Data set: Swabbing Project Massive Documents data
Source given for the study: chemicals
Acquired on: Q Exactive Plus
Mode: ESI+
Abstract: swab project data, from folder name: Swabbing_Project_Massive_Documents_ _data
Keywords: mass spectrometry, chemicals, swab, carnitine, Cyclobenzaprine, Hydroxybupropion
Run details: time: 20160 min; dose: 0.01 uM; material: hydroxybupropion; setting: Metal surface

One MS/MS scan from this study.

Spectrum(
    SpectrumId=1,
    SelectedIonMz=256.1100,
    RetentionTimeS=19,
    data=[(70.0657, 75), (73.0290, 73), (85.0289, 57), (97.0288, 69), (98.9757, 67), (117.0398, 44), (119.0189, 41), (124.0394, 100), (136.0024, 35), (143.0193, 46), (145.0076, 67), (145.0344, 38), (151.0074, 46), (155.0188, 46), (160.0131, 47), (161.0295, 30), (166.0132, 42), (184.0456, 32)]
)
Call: Likely inorganic or metal-containing ion. This scan alone may not settle the call. (p = 0.78)
